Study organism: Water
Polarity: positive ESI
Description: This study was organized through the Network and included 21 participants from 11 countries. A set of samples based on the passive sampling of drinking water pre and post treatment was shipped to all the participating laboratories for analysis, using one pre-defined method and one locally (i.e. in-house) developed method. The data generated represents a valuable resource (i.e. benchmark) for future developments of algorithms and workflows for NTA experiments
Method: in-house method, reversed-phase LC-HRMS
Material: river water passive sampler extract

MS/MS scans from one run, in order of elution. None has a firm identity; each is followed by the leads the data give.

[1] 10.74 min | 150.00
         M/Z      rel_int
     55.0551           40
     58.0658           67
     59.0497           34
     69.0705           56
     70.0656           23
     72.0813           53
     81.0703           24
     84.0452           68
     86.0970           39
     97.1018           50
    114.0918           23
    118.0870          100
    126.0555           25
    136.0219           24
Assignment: No annotation.

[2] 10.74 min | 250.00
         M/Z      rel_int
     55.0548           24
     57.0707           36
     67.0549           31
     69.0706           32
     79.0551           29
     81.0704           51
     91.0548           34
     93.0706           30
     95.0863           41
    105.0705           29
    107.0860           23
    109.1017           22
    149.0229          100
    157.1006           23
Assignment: Unknown.

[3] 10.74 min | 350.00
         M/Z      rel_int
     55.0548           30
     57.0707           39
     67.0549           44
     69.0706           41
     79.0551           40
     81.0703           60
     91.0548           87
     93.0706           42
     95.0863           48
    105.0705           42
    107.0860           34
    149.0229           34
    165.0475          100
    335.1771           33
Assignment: Small ions: 107.0860 C8H11+, 91.0548 C7H7+, 81.0703 C6H9+. Often a marker: 91.0548 (benzyl or tropylium); isomers are possible.

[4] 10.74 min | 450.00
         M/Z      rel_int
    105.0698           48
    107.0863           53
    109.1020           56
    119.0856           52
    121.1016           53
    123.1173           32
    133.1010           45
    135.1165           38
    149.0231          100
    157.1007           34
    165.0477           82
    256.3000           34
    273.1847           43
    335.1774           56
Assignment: Small ions: 135.1165 C10H15+, 123.1173 C9H15+, 119.0856 C9H11+, 105.0698 C8H9+.

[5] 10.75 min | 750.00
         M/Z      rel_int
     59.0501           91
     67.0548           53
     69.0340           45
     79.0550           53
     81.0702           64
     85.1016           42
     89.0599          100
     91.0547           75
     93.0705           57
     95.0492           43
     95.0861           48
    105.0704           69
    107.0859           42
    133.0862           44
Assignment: Small ions: 107.0859 C8H11+, 105.0704 C8H9+, 95.0492 C6H7O+, 91.0547 C7H7+, 89.0599 C4H9O2+, 85.1016 C6H13+, 81.0702 C6H9+, 69.0340 C4H5O+. Often a marker: 91.0547 (benzyl or tropylium), 89.0599 (polyethylene glycol unit); isomers are possible.

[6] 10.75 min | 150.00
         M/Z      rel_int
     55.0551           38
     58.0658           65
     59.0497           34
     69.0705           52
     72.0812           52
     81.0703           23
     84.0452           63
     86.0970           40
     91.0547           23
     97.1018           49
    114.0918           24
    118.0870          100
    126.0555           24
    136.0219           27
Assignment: Unassigned.

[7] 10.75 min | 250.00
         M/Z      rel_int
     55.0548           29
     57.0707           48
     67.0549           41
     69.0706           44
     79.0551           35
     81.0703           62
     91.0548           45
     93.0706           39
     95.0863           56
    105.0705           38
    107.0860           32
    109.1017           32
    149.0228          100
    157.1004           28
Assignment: Unassigned.

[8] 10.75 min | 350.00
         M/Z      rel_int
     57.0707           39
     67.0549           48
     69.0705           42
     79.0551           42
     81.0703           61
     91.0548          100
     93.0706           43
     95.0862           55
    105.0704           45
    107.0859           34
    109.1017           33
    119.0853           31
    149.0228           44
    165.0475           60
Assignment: Small ions: 119.0853 C9H11+, 109.1017 C8H13+, 107.0859 C8H11+, 91.0548 C7H7+, 81.0703 C6H9+. Often a marker: 91.0548 (benzyl or tropylium); isomers are possible.
